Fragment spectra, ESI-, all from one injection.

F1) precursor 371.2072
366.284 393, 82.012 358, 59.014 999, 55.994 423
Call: Tentative composition C19H31O7-. Much of the strong signal is not assigned to this ion. The spectrum may be mixed. tR 29.8 min. Collision energy 30.

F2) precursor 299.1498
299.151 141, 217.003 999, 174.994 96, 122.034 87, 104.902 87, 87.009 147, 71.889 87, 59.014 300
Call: Tentative composition C15H23O6-. Another ion of the same compound would help confirm this. Much of the strong signal is not assigned to this ion. The spectrum may be mixed. tR 29.8 min. Collision energy 30.

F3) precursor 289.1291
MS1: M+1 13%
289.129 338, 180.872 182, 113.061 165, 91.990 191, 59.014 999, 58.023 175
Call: Tentative composition C13H21O7-. tR 29.8 min. Collision energy 30.
Fragment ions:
59.014 C2H3O2-
113.061 C6H9O2-
289.129 precursor

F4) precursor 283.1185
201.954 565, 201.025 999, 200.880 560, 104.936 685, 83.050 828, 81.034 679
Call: Tentative composition C14H19O6-. This scan alone may not settle the call. The spectrum may be mixed. tR 29.8 min. Collision energy 30.

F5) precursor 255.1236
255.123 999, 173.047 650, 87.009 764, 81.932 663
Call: Composition C13H19O5-; not identified further. This scan alone may not settle the call. The spectrum may be mixed. tR 29.8 min. Collision energy 30.

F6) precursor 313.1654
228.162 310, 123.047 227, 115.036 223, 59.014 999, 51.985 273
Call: Tentative composition C16H25O6-. The spectrum may be mixed. tR 29.8 min. Collision energy 30.

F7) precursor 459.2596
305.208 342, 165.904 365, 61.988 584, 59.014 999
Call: Tentative composition C23H39O9-. This scan alone may not settle the call. Much of the strong signal is not assigned to this ion. The spectrum may be mixed. tR 29.8 min. Collision energy 30.

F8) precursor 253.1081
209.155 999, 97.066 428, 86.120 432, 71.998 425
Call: Tentative composition C13H17O5-. Another ion of the same compound would help confirm this. The spectrum may be mixed. tR 29.8 min. Collision energy 30.

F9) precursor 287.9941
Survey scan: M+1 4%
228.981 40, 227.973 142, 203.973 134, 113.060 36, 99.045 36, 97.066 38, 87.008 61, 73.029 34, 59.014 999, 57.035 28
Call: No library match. Ranked ion formulas (unconfirmed): C6H11NO8PS- 0.43. Losses from the precursor: C2H4O2 to 227.973. tR 29.8 min. Collision energy 30.

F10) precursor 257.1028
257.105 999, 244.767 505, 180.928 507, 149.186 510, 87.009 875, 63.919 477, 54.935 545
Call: Composition C12H17O6-; not identified further. This scan alone may not settle the call. The spectrum may be mixed. tR 29.8 min. Collision energy 30.

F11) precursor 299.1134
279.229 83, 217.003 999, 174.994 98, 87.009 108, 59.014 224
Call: Tentative composition C14H19O7-. Another ion of the same compound would help confirm this. Much of the strong signal is not assigned to this ion. The spectrum may be mixed. tR 29.8 min. Collision energy 30.

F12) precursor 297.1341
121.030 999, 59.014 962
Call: Tentative composition C15H21O6-. This scan alone may not settle the call. The spectrum may be mixed. tR 29.8 min. Collision energy 30.
Fragment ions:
59.014 C2H3O2-
121.030 C7H5O2-

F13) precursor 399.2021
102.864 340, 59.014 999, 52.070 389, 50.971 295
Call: Tentative composition C20H31O8-. Much of the strong signal is not assigned to this ion. The spectrum may be mixed. tR 29.8 min. Collision energy 30.

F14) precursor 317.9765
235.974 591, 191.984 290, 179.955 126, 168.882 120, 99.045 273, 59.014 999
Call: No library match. Formula: undetermined. The spectrum may be mixed. tR 29.8 min. Collision energy 30.

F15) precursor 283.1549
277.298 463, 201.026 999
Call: Composition C15H23O5-; not identified further. This scan alone may not settle the call. The spectrum may be mixed. tR 29.8 min. Collision energy 30.

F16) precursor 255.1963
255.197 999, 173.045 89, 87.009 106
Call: Tentative composition C15H27O3-. The spectrum may be mixed. tR 29.8 min. Collision energy 30.
Fragment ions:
87.009 C3H3O3-
255.197 precursor

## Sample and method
Instrument: Thermo Orbitrap ID-X Tribrid
Method: negative mode lipidomics, C18
Run type: pooled QC
Sample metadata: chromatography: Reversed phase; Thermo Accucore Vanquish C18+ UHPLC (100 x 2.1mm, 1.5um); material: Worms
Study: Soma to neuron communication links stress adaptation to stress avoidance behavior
